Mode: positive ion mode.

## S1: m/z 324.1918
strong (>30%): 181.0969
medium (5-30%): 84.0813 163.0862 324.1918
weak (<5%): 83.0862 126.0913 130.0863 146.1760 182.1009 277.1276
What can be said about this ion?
Fragments with one fitting formula: 84.0813 C5H10N+. Ranked ion formulas (unconfirmed): C16H26N3O4+ (50% of fragment height). RT = 2.5 min

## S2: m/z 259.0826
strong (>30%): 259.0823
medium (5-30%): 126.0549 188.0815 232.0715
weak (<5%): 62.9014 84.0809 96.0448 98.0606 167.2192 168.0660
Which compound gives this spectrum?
Likely formula C12H10N4O3 ([M+H]+, ion C12H11N4O3+). Class: Pteridines and derivatives. A better scan would help confirm this. RT = 2.3 min.
Structure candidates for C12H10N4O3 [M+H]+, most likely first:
  9% 8-methoxy-7-methyl-1H-benzo[g]pteridine-2,4-dione, COc1cc2nc3[nH]c(=O)[nH]c(=O)c3nc2cc1C
  6% 11-hydroxylumichrome, Cc1cc2nc3[nH]c(=O)[nH]c(=O)c3nc2cc1CO
  85% none of these
Fragment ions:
  96.0448 C5H6NO+
  126.0549 C6H8NO2+
  188.0815 C10H10N3O+
  232.0715 C11H10N3O3+
  259.0823 C12H11N4O3+ (precursor)

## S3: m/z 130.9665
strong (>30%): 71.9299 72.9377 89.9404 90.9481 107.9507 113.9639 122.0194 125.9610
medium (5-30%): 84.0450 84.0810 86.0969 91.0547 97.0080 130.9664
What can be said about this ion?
Probably not a sample metabolite as such: iron adduct ion, FeC2H5NO2+. RT = 2.3 min

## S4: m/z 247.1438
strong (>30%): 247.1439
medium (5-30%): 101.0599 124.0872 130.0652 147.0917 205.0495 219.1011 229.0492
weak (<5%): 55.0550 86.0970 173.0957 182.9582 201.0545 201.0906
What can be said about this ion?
Ion formula C14H19N2O2+; adduct and structure open. A better scan would help confirm this. RT = 2.4 min.
Fragment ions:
  55.0550 C4H7+
  86.0970 C5H12N+
  101.0599 C5H9O2+
  130.0652 C9H8N+
  147.0917 C9H11N2+
  173.0957 C12H13O+
  201.0906 C13H13O2+
  247.1439 C14H19N2O2+ (precursor)

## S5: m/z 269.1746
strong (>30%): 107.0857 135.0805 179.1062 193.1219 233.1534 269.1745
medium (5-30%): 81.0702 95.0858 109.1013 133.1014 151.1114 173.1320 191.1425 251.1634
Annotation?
Likely formula C15H24O4 ([M+H]+, ion C15H25O4+). RT = 2.3 min.
Structure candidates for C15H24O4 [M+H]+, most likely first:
  10% Deoxydihydro-artemisinin, CC1CCC2C(C)C(O)OC3OC4(C)CCC1C32O4
  3% CC1CCC2C(C)COC3OC4(C)CCC1C32OO4
  87% none of these
Fragment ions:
  81.0702 C6H9+
  95.0858 C7H11+
  107.0857 C8H11+
  109.1013 C8H13+
  133.1014 C10H13+
  135.0805 C9H11O+
  151.1114 C10H15O+
  173.1320 C13H17+
  179.1062 C11H15O2+
  191.1425 C13H19O+
  193.1219 C12H17O2+
  233.1534 C15H21O2+
  269.1745 C15H25O4+ (precursor)

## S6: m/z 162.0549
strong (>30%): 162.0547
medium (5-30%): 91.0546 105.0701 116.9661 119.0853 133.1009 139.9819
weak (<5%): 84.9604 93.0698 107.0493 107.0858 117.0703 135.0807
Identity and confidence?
Ion formula C9H8NO2+; adduct and structure open. A better scan would help confirm this. RT = 2.4 min

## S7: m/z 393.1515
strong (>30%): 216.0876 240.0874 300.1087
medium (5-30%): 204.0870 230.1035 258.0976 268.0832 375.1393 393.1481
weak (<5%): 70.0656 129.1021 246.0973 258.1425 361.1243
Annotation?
Tentatively COC(=O)NC(C(=O)OC)C(O)Cc1c(C)nc2n(C)c3nc[nH]c3c(=O)n12 (C16H20N6O6, [M+H]+). Class: Carboxylic acids and derivatives. RT = 2.4 min.
Structure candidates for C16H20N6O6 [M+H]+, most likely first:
  66% COC(=O)NC(C(=O)OC)C(O)Cc1c(C)nc2n(C)c3nc[nH]c3c(=O)n12
  3% COC(=O)NC(CC(O)c1c(C)nc2n(C)c3nc[nH]c3c(=O)n12)C(=O)OC (in silico)
  31% none of these
Fragment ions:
  70.0656 C4H8N+
  129.1021 C6H13N2O+
  204.0870 C8H14NO5+
  246.0973 C10H16NO6+
  258.0976 C11H16NO6+
  268.0832 C13H10N5O2+
  300.1087 C14H14N5O3+
  393.1481 C16H21N6O6+ (precursor)

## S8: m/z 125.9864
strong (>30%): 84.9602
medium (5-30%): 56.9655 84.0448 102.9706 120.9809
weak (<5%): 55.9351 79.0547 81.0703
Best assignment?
Probably not a sample metabolite as such: calcium adduct ion, CaC3H4NO2+. RT = 2.4 min

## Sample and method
Organism or sample type: Rattus norvegicus
Mass spectrometer: Q Exactive
Sample metadata: time: time point 2; latitude and longitude as deposited: 42.06 N, 87.67 W; extract: methanol-water methanol-water (1:1); strain: Sprague Dawley; treatment: prebiotic diet (GOS and polydextrose); method: C18 reverse phase, positive mode, Q Exactive; material: feces
Project: ONR Primary - Stool and Plasma
Accession: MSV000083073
